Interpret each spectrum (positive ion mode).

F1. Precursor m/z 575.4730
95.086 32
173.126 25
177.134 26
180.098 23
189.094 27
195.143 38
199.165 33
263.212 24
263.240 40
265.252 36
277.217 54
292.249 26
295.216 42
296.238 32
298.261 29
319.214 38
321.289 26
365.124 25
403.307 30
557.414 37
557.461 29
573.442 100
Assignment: Neutral losses: H2O to 557.461. Low-mass fragments fit 95.086 C7H11+. Eluted at 545 s.

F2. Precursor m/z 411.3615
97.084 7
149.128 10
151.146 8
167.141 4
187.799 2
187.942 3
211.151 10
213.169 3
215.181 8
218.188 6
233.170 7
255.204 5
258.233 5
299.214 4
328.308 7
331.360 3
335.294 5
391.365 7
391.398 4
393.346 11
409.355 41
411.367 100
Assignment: Tentative composition C29H47O+. This scan alone may not settle the call. Eluted at 549 s.

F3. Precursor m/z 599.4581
110.104 7
145.106 7
184.108 7
188.136 7
204.072 7
213.117 10
279.225 12
295.195 12
295.225 8 C18H31O3+
298.212 6
315.141 6
317.141 29 C18H21O5+
317.177 44 C19H25O4+
319.186 9
319.220 14
320.224 7
411.363 100 C29H47O+
412.369 17
486.355 9
581.459 8 C38H61O4+ (loss of H2O)
597.462 26
599.462 44 C38H63O5+ precursor
Assignment: Tentative composition C38H63O5+. This scan alone may not settle the call. Confidence 0.67. Eluted at 551 s.
Candidates for C38H62O5 [M+H]+, with the chance of each: CCC(CCC(C)C1CCC2C3C(=O)C=C4CC(OC(=O)CCCCCCCC(=O)O)CCC4(C)C3CCC12C)C(C)C (in silico), p=0.10; other, p=0.90

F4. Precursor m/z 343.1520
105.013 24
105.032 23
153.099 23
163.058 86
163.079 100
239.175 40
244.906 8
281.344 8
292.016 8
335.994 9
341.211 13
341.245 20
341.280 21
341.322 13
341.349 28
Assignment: Tentative composition C20H23O5+. Some main peaks are unassigned, so the spectrum may be mixed. Eluted at 551 s.

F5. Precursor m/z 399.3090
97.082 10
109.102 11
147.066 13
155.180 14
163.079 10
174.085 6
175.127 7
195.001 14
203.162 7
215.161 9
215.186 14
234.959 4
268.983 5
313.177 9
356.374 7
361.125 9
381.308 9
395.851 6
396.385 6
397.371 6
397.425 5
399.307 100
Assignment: Low-mass fragments fit 155.180 C11H23+, 109.102 C8H13+. Eluted at 553 s.

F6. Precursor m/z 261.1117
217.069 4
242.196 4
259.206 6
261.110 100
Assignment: Tentative composition C13H18NaO4+. This ion alone may not settle the call. Eluted at 555 s.

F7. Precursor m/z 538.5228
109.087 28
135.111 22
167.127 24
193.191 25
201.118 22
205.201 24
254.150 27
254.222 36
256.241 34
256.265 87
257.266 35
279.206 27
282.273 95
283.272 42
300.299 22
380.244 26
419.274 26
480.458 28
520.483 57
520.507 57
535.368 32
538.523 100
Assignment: Tentative composition C34H68NO3+. This scan alone may not settle the call. Some main peaks are unassigned, so the spectrum may be mixed. Eluted at 557 s.

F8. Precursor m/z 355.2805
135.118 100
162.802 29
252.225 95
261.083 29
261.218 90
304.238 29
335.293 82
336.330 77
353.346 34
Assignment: Tentative composition C21H39O4+. This scan alone may not settle the call. Eluted at 561 s.

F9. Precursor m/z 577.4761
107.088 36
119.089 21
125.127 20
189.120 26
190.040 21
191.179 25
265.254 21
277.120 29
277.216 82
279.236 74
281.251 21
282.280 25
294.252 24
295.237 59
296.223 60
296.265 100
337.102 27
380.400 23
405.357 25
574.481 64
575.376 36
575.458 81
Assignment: Tentative composition C36H65O5+. This scan alone may not settle the call. Some main peaks are unassigned, so the spectrum may be mixed. Eluted at 563 s.

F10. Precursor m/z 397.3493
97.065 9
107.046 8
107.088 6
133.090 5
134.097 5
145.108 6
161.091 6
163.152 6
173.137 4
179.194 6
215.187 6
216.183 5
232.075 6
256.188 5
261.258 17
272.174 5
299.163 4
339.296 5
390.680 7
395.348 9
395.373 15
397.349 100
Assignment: Tentative composition C28H45O+. This scan alone may not settle the call. Eluted at 563 s.

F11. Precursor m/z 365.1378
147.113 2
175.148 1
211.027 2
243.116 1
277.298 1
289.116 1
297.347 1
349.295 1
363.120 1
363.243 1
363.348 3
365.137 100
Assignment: Tentative composition C20H22NaO5+. This ion alone may not settle the call. Eluted at 567 s.

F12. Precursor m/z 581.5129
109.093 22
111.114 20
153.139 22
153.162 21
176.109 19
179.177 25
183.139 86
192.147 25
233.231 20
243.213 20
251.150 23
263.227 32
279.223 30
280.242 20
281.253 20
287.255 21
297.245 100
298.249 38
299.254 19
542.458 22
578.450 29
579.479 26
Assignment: Tentative composition C36H69O5+. This scan alone may not settle the call. Some main peaks are unassigned, so the spectrum may be mixed. Eluted at 570 s.

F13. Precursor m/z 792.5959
99.072 4
133.080 4
201.099 4
217.111 5
226.145 4 C12H20NO3+
240.146 4 C9H22NO6+
259.049 6
269.236 5
282.259 4
309.262 10
336.330 5
366.249 7 C17H36NO7+
371.207 5
423.259 4 C20H39O9+
555.397 4
737.488 4
789.535 4
789.570 5
790.572 5
790.631 4
790.672 7
792.593 100 C44H83NNaO9+ precursor
Assignment: Tentatively the lipid HexCer 38:2;O3 (C44H83NO9, [M+Na]+). This ion alone may not settle the call. Confidence 0.67. Eluted at 571 s.

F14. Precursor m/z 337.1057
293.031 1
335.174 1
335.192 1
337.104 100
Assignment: Tentative composition C20H17O5+. Eluted at 581 s.

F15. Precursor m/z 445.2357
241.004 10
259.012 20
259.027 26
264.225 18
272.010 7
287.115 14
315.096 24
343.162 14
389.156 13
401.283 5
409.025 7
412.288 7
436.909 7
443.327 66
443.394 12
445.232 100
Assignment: Tentative composition C20H39NaO7P+. This scan alone may not settle the call. Eluted at 582 s.

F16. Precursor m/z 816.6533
256.176 10
262.254 24 C18H32N+
263.242 10
264.261 10
280.270 20
298.277 16 C18H36NO2+
299.281 13
337.049 11
355.259 12
356.335 14 C25H42N+
370.282 10
411.304 12 C31H39+
636.605 23 C44H78NO+
637.519 11 C35H73O9+
637.592 12 C44H77O2+
654.523 11 C38H72NO7+
654.608 100 C40H80NO5+
655.610 37
656.619 12 C40H82NO5+
813.592 16
813.653 15
814.628 12
Assignment: Likely the lipid HexCer 40:1;O4 (C46H89NO10, [M+H]+). Confidence 0.75. Eluted at 584 s.

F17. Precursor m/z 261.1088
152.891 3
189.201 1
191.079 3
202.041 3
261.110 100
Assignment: The ion is C13H18NaO4+. This ion alone may not settle the call. Eluted at 587 s.

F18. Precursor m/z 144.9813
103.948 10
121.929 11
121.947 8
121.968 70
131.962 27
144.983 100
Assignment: Tentative composition C2H7ClO3P+. Some main peaks are unassigned, so the spectrum may be mixed. Eluted at 591 s.

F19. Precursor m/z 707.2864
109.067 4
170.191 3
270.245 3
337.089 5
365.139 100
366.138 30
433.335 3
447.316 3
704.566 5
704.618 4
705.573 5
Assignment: [2M+Na]+ of C20H22O5; best candidate, uncertain: Di(propylene glycol) dibenzoate, CC(COCC(C)OC(=O)c1ccccc1)OC(=O)c1ccccc1. This ion alone may not settle the call. Confidence 0.54. Eluted at 591 s.

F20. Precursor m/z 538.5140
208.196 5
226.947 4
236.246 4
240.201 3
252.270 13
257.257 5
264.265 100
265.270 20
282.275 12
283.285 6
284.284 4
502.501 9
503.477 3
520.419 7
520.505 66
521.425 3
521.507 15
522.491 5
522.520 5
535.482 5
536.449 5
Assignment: The ion is C34H68NO3+. This scan alone may not settle the call. Some main peaks are unassigned, so the spectrum may be mixed. Eluted at 594 s.

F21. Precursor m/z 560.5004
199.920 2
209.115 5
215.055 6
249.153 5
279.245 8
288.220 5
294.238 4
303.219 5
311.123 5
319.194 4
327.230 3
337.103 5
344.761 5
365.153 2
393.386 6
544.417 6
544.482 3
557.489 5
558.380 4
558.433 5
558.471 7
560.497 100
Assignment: The ion is C34H67NNaO3+. This ion alone may not settle the call. Eluted at 594 s.

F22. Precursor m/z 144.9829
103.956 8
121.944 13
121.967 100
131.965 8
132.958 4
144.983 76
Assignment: Tentative composition C5H2N2NaS+. This scan alone may not settle the call. Some main peaks are unassigned, so the spectrum may be mixed. Eluted at 596 s.

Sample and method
Sample origin: Homo sapiens
Instrument: maXis
Preparation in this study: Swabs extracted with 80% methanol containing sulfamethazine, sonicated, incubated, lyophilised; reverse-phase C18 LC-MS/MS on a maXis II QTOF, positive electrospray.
Clinical group: deceased
Method: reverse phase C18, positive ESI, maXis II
Extract: 80% methanol
Material: skin swab
Treatment: decomposition of donor body outdoors
Project: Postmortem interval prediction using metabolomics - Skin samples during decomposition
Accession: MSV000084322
